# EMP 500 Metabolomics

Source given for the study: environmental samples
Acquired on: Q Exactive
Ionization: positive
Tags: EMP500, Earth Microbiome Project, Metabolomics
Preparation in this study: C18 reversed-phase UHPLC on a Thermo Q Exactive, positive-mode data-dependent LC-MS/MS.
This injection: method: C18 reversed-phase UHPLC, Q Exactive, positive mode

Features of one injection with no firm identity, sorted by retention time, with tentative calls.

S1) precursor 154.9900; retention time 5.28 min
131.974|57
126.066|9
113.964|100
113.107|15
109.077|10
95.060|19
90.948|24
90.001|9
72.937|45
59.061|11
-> Likely inorganic or metal-containing ion.

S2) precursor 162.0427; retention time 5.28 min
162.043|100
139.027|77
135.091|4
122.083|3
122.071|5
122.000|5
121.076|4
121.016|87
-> Reads as calcium adduct ion (CaC2H10N4O2+).

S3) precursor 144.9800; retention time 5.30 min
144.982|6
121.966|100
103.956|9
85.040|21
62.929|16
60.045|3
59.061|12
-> Likely inorganic or metal-containing ion. This scan alone may not settle the call.

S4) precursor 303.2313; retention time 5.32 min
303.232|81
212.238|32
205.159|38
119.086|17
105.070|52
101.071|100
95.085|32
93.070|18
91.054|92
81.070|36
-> Ion formula C20H31O2+; adduct and structure open.
Peaks:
m/z 81.070 C6H9+
m/z 91.054 C7H7+
m/z 93.070 C7H9+
m/z 95.085 C7H11+
m/z 105.070 C8H9+
m/z 119.086 C9H11+
m/z 205.159 C14H21O+
m/z 303.232 precursor

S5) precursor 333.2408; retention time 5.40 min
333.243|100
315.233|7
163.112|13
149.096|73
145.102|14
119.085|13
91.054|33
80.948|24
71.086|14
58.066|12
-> Best ion formula, uncertain: C21H33O3+.
Structure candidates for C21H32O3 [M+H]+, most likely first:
17alpha-hydroxypregnenolone, CC(=O)C1(O)CCC2C3CC=C4CC(O)CCC4(C)C3CCC21C 0.10
C=CCCCC1OC1CC=CCC1OC1CC1OC1CC=CCC 0.05
not listed 0.85
Peaks:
m/z 71.086 C5H11+
m/z 91.054 C7H7+
m/z 119.085 C9H11+
m/z 145.102 C11H13+
m/z 149.096 C10H13O+
m/z 163.112 C11H15O+
m/z 315.233 C21H31O2+
m/z 333.243 precursor

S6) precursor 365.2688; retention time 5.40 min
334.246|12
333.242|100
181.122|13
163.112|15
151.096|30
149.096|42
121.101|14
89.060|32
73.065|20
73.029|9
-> Ion C22H37O4+, likely [M+H]+ of C22H36O4; structure open.
Peaks:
m/z 73.029 C3H5O2+
m/z 73.065 C4H9O+
m/z 121.101 C9H13+
m/z 149.096 C10H13O+
m/z 151.096 C6H15O4+
m/z 163.112 C11H15O+
m/z 181.122 C11H17O2+
m/z 333.242 C21H33O3+

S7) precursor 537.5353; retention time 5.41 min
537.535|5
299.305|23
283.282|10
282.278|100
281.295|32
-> Tentatively N-[2-(hexadecanoylamino)ethyl]hexadecanamide, CCCCCCCCCCCCCCCC(=O)NCCNC(=O)CCCCCCCCCCCCCCC or a related isomer (C34H68N2O2, [M+H]+). Class: Fatty Acyls.
Structure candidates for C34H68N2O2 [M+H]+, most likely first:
N-[2-(hexadecanoylamino)ethyl]hexadecanamide, CCCCCCCCCCCCCCCC(=O)NCCNC(=O)CCCCCCCCCCCCCCC 0.68
not listed 0.32
Peaks:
m/z 281.295 C18H37N2+
m/z 282.278 C18H36NO+
m/z 299.305 C18H39N2O+
m/z 537.535 precursor

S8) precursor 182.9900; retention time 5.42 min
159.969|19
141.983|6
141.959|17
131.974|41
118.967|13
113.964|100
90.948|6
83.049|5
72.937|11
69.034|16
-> Likely inorganic or metal-containing ion. This scan alone may not settle the call.

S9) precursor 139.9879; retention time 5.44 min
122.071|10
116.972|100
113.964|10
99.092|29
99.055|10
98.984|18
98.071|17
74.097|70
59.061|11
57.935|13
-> Likely inorganic or metal-containing ion. This scan alone may not settle the call.

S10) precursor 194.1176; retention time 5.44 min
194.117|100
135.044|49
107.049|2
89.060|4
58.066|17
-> Ion C11H16NO2+, likely [M]+ of C11H16NO2; structure open.
Structure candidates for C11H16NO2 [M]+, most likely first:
(4-carboxyphenyl)methyl-trimethylazanium, C[N+](C)(C)Cc1ccc(C(=O)O)cc1 0.57
(3-carboxyphenyl)methyl-trimethylazanium, C[N+](C)(C)Cc1cccc(C(=O)O)c1 0.06
not listed 0.37
Peaks:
m/z 58.066 C3H8N+
m/z 107.049 C7H7O+
m/z 135.044 C8H7O2+
m/z 194.117 precursor

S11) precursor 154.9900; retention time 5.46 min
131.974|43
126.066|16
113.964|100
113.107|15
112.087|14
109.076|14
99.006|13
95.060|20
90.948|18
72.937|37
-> Likely inorganic or metal-containing ion.

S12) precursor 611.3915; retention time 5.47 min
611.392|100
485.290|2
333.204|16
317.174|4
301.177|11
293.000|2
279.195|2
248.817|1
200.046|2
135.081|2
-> Ion C35H56NaO7+, likely [M+Na]+ of C35H56O7; structure open. This scan alone may not settle the call.
Structure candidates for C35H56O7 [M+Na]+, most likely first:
CC(C)=CC1CC(C2CC=C3C2(C)CCC2C(C)(CCC(=O)O)C(C(C)(C)O)CC(OC(=O)C(O)C(C)C)C32C)CO1 0.25
CCOC1CC2C3(C)CCC4C(C)(CC)CCCC4(C)C3CC(OC(=O)CC(O)C(C)C)C2(C)C2=C1C(C)(O)OC2=O 0.11
not listed 0.64
Peaks:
m/z 135.081 C9H11O+
m/z 200.046 C12H8O3+•
m/z 301.177 C17H26NaO3+
m/z 333.204 C18H30NaO4+
m/z 611.392 precursor

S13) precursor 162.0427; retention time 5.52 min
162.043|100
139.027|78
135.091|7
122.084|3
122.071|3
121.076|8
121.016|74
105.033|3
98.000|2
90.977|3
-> Not annotated.

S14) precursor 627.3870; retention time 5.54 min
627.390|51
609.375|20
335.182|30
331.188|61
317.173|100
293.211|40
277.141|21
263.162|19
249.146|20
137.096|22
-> Ion C35H56NaO8+, likely [M+Na]+ of C35H56O8; structure open. This scan alone may not settle the call.
Peaks:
m/z 137.096 C9H13O+
m/z 249.146 C13H22NaO3+
m/z 263.162 C14H24NaO3+
m/z 277.141 C14H22NaO4+
m/z 293.211 C18H29O3+
m/z 317.173 C17H26NaO4+
m/z 335.182 C17H28NaO5+
m/z 609.375 C35H54NaO7+
m/z 627.390 precursor

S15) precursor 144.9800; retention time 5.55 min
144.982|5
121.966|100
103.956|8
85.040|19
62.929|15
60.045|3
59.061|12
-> Likely inorganic or metal-containing ion. This scan alone may not settle the call.

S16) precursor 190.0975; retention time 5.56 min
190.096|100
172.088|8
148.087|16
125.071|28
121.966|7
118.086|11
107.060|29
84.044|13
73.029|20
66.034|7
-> Neutral losses: H2O to 172.088, C2H2O to 148.087. By mass alone: 107.060 C6H7N2+, 84.044 C4H6NO+, 66.034 C4H4N+. Possible markers: 84.044 (glutamate or glutamine fragment).

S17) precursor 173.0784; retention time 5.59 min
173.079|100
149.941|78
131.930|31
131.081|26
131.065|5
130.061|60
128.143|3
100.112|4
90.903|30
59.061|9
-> Ion formula C6H14NaO4+; adduct and structure open. Another ion of the same compound would help confirm this.

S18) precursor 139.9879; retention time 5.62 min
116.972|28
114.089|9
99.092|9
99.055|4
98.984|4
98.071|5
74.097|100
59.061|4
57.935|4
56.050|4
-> Unknown.

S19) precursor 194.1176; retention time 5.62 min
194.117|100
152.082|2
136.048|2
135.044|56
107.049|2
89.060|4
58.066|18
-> Ion C11H16NO2+, likely [M]+ of C11H16NO2; structure open.
Structure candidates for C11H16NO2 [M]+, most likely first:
(4-carboxyphenyl)methyl-trimethylazanium, C[N+](C)(C)Cc1ccc(C(=O)O)cc1 0.57
(3-carboxyphenyl)methyl-trimethylazanium, C[N+](C)(C)Cc1cccc(C(=O)O)c1 0.06
not listed 0.37
Peaks:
m/z 58.066 C3H8N+
m/z 107.049 C7H7O+
m/z 135.044 C8H7O2+
m/z 194.117 precursor

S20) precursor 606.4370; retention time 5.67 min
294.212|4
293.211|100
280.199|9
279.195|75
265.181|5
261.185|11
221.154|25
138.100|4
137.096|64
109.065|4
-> Best ion formula, uncertain: C35H60NO7+.
Peaks:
m/z 137.096 C9H13O+
m/z 221.154 C14H21O2+
m/z 261.185 C17H25O2+
m/z 265.181 C16H25O3+
m/z 279.195 C17H27O3+
m/z 293.211 C18H29O3+

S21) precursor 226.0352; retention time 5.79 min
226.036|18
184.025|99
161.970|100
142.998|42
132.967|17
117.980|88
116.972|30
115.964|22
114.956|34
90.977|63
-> Likely inorganic or metal-containing ion. This scan alone may not settle the call.

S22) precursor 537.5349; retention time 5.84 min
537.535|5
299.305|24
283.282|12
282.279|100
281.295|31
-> Tentatively N-[2-(hexadecanoylamino)ethyl]hexadecanamide, CCCCCCCCCCCCCCCC(=O)NCCNC(=O)CCCCCCCCCCCCCCC or a related isomer (C34H68N2O2, [M+H]+). Class: Fatty Acyls.
Structure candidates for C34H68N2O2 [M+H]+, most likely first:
N-[2-(hexadecanoylamino)ethyl]hexadecanamide, CCCCCCCCCCCCCCCC(=O)NCCNC(=O)CCCCCCCCCCCCCCC 0.68
not listed 0.32
Peaks:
m/z 281.295 C18H37N2+
m/z 282.279 C18H36NO+
m/z 299.305 C18H39N2O+
m/z 537.535 precursor

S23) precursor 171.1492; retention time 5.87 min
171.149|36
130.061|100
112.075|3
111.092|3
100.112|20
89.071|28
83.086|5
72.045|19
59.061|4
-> Ion C9H19N2O+, likely [M+H]+ of C9H18N2O; structure open.

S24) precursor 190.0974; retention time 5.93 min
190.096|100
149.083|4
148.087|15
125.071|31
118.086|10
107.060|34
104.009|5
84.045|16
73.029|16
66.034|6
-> Ion C10H12N3O+, likely [M+H]+ of C10H11N3O; structure open.
Structure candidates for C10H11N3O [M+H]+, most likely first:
Cc1cc(C)n2c(=O)cc(C)nc2n1 (in silico) 0.12
not listed 0.88
Peaks:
m/z 66.034 C4H4N+
m/z 84.045 C4H6NO+
m/z 107.060 C6H7N2+
m/z 125.071 C6H9N2O+
m/z 148.087 C8H10N3+
m/z 149.083 C9H11NO+•
m/z 190.096 precursor

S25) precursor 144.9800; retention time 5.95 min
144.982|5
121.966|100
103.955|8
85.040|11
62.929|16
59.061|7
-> Likely inorganic or metal-containing ion. This scan alone may not settle the call.

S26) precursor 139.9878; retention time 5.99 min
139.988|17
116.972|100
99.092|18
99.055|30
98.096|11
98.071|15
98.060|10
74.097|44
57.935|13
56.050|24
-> Reads as nickel adduct ion (NiC4H6N2+).

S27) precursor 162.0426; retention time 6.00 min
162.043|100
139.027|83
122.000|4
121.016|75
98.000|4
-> Reads as calcium adduct ion (CaC2H10N4O2+).

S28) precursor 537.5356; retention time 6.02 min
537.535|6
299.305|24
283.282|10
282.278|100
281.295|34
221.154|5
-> Tentatively N-[2-(hexadecanoylamino)ethyl]hexadecanamide, CCCCCCCCCCCCCCCC(=O)NCCNC(=O)CCCCCCCCCCCCCCC or a related isomer (C34H68N2O2, [M+H]+). Class: Fatty Acyls.
Structure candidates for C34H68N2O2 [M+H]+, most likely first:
N-[2-(hexadecanoylamino)ethyl]hexadecanamide, CCCCCCCCCCCCCCCC(=O)NCCNC(=O)CCCCCCCCCCCCCCC 0.68
not listed 0.32
Peaks:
m/z 221.154 C14H21O2+
m/z 281.295 C18H37N2+
m/z 282.278 C18H36NO+
m/z 299.305 C18H39N2O+
m/z 537.535 precursor

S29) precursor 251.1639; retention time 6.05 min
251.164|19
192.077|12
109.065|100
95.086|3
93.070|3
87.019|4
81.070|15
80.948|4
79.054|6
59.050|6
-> Ion C15H23O3+, likely [M+H]+ of C15H22O3; structure open.
Peaks:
m/z 59.050 C3H7O+
m/z 79.054 C6H7+
m/z 81.070 C6H9+
m/z 109.065 C7H9O+
m/z 251.164 precursor

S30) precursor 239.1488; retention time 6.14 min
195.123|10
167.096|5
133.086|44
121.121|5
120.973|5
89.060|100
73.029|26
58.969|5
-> [M+H]+ of C10H22O6, probably pentaethylene glycol, OCCOCCOCCOCCOCCO. Class: Organooxygen compounds.
Structure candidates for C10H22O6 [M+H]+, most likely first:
pentaethylene glycol, OCCOCCOCCOCCOCCO 0.86
not listed 0.14
Peaks:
m/z 73.029 C3H5O2+
m/z 89.060 C4H9O2+ from *CCOCCO
m/z 133.086 C6H13O3+ from *CCOCCOCCO
m/z 195.123 C8H19O5+

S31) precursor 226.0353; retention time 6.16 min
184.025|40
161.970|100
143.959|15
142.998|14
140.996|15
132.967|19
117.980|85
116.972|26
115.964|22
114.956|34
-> Likely inorganic or metal-containing ion. This scan alone may not settle the call.

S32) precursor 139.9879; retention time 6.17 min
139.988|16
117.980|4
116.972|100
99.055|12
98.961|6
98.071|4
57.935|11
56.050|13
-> Reads as nickel adduct ion (NiC4H6N2+).

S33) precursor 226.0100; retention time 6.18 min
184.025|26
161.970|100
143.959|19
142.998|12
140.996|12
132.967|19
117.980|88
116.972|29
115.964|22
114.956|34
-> Likely inorganic or metal-containing ion.

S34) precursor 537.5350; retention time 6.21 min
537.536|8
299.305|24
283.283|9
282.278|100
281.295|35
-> Tentatively N-[2-(hexadecanoylamino)ethyl]hexadecanamide, CCCCCCCCCCCCCCCC(=O)NCCNC(=O)CCCCCCCCCCCCCCC or a related isomer (C34H68N2O2, [M+H]+). Class: Fatty Acyls.
Structure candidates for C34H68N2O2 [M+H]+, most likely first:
N-[2-(hexadecanoylamino)ethyl]hexadecanamide, CCCCCCCCCCCCCCCC(=O)NCCNC(=O)CCCCCCCCCCCCCCC 0.68
not listed 0.32
Peaks:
m/z 281.295 C18H37N2+
m/z 282.278 C18H36NO+
m/z 299.305 C18H39N2O+
m/z 537.536 precursor
